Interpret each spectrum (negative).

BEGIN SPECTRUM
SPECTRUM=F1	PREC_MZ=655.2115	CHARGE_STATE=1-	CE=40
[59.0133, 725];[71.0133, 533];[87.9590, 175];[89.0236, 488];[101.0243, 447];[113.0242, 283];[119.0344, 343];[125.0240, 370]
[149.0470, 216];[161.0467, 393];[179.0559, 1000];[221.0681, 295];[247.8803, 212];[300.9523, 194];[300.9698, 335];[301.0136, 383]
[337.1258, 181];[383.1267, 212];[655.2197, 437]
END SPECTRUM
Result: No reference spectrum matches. No confident formula. RT 88 s.

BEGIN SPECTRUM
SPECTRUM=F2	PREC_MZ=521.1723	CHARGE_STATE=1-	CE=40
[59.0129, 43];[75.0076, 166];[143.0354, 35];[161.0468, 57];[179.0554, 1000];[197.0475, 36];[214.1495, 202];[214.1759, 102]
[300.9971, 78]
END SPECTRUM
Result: Tentative composition C18H33O17-. RT 85 s.
Peak assignments: m/z 59.0129 C2H3O2-; m/z 75.0076 C2H3O3-; m/z 179.0554 C6H11O6-

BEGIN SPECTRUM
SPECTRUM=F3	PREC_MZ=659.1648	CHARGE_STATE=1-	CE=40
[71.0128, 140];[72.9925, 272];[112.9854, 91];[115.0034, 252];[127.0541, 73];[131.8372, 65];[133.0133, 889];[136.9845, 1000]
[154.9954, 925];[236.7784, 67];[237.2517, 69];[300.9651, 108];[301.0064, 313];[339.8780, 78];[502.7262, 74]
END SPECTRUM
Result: Tentative composition C22H36NaO21-. This ion alone may not settle the call. RT 89 s.
Peak assignments: m/z 71.0128 C3H3O2-; m/z 72.9925 C2HO3-; m/z 112.9854 C2H2NaO4-; m/z 115.0034 C4H3O4-; m/z 127.0541 C10H7-; m/z 133.0133 C4H5O5-; m/z 136.9845 C4H2NaO4-; m/z 154.9954 C4H4NaO5-; m/z 300.9651 C4H6NaO14-

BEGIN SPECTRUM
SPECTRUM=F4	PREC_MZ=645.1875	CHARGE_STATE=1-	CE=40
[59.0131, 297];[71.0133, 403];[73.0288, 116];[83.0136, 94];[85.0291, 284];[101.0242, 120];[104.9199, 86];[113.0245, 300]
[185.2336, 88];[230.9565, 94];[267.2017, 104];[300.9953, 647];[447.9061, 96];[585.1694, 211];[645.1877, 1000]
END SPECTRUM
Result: Tentative composition C24H37O20-. RT 88 s.
Peak assignments: m/z 59.0131 C2H3O2-; m/z 71.0133 C3H3O2-; m/z 73.0288 C3H5O2-; m/z 83.0136 C4H3O2-; m/z 85.0291 C4H5O2-; m/z 101.0242 C4H5O3-; m/z 113.0245 C5H5O3-; m/z 645.1877 C24H37O20- precursor

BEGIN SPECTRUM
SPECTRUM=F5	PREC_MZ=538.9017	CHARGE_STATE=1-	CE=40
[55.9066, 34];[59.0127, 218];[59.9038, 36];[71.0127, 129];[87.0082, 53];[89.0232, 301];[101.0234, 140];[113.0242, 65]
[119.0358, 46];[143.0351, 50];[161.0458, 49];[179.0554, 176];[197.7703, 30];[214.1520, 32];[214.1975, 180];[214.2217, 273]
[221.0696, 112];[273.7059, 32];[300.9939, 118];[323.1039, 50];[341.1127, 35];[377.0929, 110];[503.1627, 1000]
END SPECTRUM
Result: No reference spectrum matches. No confident formula. The spectrum may be mixed. RT 87 s.

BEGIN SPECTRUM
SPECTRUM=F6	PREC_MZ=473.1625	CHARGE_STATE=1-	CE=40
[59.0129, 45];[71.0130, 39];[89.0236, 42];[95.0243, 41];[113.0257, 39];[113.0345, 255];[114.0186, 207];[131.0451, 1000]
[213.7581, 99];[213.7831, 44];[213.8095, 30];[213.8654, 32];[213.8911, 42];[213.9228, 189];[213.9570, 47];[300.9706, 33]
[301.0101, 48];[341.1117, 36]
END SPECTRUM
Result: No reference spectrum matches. No confident formula. RT 87 s.

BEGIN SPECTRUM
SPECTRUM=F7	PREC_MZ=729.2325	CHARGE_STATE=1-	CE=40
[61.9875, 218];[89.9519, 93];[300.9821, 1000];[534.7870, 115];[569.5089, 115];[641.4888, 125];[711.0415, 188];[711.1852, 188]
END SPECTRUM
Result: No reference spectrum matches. Ranked ion formulas (unconfirmed): C26H41N4O20-, score 0.26; C38H37N2O13-, score 0.09. RT 83 s.

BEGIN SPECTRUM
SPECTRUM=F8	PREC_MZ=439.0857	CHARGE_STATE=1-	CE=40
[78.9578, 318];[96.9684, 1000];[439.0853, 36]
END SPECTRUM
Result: Tentative composition C12H24O15P-. RT 78 s.
Peak assignments: m/z 78.9578 O3P-; m/z 96.9684 H2O4P-; m/z 439.0853 C12H24O15P- precursor

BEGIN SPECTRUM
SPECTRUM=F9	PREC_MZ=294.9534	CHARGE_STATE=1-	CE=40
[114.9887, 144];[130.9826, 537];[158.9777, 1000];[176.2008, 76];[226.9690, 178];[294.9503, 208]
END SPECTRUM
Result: Reads as inorganic or metal-containing ion. RT 72 s.

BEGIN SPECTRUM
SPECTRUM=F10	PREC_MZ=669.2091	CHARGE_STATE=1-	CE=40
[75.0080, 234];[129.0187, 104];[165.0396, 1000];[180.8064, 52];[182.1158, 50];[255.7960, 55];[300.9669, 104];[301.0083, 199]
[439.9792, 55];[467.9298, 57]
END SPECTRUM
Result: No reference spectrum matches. No confident formula. RT 83 s.

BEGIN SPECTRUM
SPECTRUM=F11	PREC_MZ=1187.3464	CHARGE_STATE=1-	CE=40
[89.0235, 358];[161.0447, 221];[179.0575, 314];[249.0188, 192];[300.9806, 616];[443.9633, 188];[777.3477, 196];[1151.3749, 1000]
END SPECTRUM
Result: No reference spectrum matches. No confident formula. RT 87 s.

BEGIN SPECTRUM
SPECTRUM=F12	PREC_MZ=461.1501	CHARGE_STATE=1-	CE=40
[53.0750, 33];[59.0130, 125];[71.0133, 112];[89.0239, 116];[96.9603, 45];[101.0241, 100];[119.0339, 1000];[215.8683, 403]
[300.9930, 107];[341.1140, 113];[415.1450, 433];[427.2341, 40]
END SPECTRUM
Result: Tentative composition C16H29O15-. RT 89 s.
Peak assignments: m/z 59.0130 C2H3O2-; m/z 71.0133 C3H3O2-; m/z 89.0239 C3H5O3-; m/z 101.0241 C4H5O3-; m/z 119.0339 C4H7O4-

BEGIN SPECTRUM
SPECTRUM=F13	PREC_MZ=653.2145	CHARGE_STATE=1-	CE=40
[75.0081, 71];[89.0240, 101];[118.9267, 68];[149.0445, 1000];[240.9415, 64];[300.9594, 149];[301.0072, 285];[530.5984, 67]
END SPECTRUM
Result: Tentative composition C23H41O21-. This ion alone may not settle the call. RT 89 s.
Peak assignments: m/z 75.0081 C2H3O3-; m/z 89.0240 C3H5O3-; m/z 149.0445 C5H9O5-

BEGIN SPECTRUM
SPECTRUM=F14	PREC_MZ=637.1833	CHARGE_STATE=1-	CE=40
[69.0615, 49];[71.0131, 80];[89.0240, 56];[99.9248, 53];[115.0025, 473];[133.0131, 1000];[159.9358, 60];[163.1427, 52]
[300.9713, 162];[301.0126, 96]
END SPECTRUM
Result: Likely formula C21H36O19 ([M+HCOO]-, ion C22H37O21-). This ion alone may not settle the call. RT 83 s.
Peak assignments: m/z 71.0131 C3H3O2-; m/z 89.0240 C3H5O3-; m/z 115.0025 C4H3O4-; m/z 133.0131 C4H5O5-

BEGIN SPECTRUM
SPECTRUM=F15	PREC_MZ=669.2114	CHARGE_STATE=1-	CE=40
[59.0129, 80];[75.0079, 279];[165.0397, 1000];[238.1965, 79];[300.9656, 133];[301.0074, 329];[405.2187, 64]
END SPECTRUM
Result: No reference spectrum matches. No confident formula. RT 84 s.

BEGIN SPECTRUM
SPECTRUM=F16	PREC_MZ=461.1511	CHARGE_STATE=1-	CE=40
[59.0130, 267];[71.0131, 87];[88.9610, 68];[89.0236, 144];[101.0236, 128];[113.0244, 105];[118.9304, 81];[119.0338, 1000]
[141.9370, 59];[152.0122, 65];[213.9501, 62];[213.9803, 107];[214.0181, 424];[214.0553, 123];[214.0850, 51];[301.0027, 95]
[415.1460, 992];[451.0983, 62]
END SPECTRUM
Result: Tentative composition C16H29O15-. RT 82 s.

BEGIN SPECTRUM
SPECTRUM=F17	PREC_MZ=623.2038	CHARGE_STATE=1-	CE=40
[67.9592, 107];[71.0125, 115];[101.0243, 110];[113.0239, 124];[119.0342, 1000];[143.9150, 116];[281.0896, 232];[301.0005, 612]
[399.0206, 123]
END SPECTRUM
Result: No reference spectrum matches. No confident formula. RT 87 s.

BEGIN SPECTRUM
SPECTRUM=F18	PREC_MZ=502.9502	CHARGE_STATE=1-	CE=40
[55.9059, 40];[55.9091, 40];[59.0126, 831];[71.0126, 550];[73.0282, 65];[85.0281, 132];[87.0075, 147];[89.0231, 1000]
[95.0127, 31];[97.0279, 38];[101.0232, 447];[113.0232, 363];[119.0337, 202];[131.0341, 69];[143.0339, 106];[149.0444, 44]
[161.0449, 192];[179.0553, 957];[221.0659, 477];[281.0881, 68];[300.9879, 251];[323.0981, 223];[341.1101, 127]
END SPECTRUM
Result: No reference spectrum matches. No confident formula. The spectrum may be mixed. RT 88 s.

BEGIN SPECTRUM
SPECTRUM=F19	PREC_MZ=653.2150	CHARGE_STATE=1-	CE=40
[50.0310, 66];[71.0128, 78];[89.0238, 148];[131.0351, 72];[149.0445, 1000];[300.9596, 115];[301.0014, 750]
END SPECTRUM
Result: Tentative composition C23H41O21-. This ion alone may not settle the call. RT 87 s.
Peak assignments: m/z 71.0128 C3H3O2-; m/z 89.0238 C3H5O3-; m/z 131.0351 C5H7O4-; m/z 149.0445 C5H9O5-

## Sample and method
Sample origin: Triticum aestivum
MS platform: Thermo Q Exactive HF-X Orbitrap
Preparation in this study: Grains (100 mg) ground in liquid nitrogen, extracted with 80% methanol, diluted to 53% methanol. Hypersil Gold C18 column, 12-min gradient, Q Exactive HF-X, positive and negative polarity.
Strain: Zhoumai 22
Method: negative polarity, C18
Material: grain
Extract: 80% methanol
Run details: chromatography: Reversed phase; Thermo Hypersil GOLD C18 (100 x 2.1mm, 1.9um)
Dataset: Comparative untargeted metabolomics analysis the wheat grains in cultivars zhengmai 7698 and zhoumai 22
